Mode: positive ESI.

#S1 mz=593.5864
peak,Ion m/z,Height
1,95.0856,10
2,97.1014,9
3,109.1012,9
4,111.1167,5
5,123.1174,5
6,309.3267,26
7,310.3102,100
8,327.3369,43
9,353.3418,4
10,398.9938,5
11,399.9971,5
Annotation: By mass alone: 109.1012 C8H13+, 97.1014 C7H13+, 95.0856 C7H11+. Retention 62.6 min.

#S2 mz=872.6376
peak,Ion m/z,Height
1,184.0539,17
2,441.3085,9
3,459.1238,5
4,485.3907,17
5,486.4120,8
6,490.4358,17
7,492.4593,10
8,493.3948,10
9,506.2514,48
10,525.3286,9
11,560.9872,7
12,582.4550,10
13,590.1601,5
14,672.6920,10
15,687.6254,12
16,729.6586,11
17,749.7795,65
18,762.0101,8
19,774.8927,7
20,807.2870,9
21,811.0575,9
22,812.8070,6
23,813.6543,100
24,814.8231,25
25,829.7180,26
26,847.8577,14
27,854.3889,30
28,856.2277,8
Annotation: Best ion formula, uncertain: C48H91NO10P+. A better scan would help confirm this. Retention 63.2 min.

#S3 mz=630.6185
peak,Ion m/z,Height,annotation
1,264.2358,65,
2,282.2184,5,
3,366.3716,3,
4,600.6295,15,
5,612.6046,100,C42H78NO+ loss of H2O
Annotation: Best ion formula, uncertain: C42H80NO2+. Retention 62.7 min.

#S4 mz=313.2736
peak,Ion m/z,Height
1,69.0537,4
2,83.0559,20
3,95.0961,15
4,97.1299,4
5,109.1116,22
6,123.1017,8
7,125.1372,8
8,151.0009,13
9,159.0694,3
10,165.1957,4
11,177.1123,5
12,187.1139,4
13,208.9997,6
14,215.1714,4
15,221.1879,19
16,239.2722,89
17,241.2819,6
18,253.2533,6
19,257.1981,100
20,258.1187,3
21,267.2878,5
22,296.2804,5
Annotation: Best ion formula, uncertain: C19H37O3+. Retention 63.0 min.

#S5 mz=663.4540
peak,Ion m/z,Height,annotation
1,95.0856,5,C7H11+
2,97.1013,3,
3,109.1012,4,C8H13+
4,439.2033,14,C26H32O4P+
5,495.2654,100,C30H40O4P+
6,551.3277,73,C34H48O4P+
7,607.3901,18,C38H56O4P+ loss of C4H8
Annotation: [M+H]+ of C42H63O4P, probably Tris(2,4-di-tert-butylphenyl)phosphate, CC(C)(C)c1ccc(OP(=O)(Oc2ccc(C(C)(C)C)cc2C(C)(C)C)Oc2ccc(C(C)(C)C)cc2C(C)(C)C)c(C(C)(C)C)c1. Likely class: Organic phosphoric acids and derivatives. Retention 63.0 min.
Candidates for C42H63O4P [M+H]+, with the chance of each: Tris(2,4-di-tert-butylphenyl)phosphate, CC(C)(C)c1ccc(OP(=O)(Oc2ccc(C(C)(C)C)cc2C(C)(C)C)Oc2ccc(C(C)(C)C)cc2C(C)(C)C)c(C(C)(C)C)c1 (0.80); tris(3,5-ditert-butylphenyl) phosphate, CC(C)(C)c1cc(OP(=O)(Oc2cc(C(C)(C)C)cc(C(C)(C)C)c2)Oc2cc(C(C)(C)C)cc(C(C)(C)C)c2)cc(C(C)(C)C)c1 (0.04); other (0.16)

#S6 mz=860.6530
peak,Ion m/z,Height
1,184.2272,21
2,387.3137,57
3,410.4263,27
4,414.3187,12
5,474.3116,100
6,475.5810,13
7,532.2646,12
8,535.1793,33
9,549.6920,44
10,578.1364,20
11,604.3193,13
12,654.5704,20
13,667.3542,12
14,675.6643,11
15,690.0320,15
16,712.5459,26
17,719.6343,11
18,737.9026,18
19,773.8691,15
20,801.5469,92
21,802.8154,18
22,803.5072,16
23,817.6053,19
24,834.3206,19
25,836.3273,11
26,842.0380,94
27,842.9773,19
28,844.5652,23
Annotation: Best ion formula, uncertain: C51H91NO7P+. Retention 62.7 min.

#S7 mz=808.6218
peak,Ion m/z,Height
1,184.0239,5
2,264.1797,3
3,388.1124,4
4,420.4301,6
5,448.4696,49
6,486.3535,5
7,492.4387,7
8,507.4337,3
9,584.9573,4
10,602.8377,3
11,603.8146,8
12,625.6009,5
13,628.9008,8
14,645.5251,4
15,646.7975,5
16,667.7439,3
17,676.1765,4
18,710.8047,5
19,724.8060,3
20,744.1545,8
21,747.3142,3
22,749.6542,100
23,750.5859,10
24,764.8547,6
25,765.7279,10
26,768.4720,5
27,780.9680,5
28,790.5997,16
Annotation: Best ion formula, uncertain: C47H87NO7P+. A better scan would help confirm this. Retention 62.5 min.

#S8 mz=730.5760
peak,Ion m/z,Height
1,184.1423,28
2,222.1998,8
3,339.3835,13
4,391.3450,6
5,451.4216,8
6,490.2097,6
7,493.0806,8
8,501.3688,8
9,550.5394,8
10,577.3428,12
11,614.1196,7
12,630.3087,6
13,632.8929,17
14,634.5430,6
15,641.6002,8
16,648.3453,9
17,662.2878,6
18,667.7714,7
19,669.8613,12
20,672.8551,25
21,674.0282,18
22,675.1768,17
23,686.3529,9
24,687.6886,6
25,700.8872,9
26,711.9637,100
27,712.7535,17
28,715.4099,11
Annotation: Composition C41H81NO7P+; not identified further. A better scan would help confirm this. Retention 63.0 min.

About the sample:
Source: Homo sapiens
Acquired on: LTQ Orbitrap Velos
Preparation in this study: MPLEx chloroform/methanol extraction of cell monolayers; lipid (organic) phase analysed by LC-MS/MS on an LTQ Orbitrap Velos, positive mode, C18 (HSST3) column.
Time: 12 h
Method: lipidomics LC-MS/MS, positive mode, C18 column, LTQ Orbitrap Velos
Strain: Calu-3
Treatment: pandemic H1N1 influenza virus (Cal04)
Extract: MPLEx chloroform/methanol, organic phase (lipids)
Material: cultured lung cells, lipid extract
Dataset: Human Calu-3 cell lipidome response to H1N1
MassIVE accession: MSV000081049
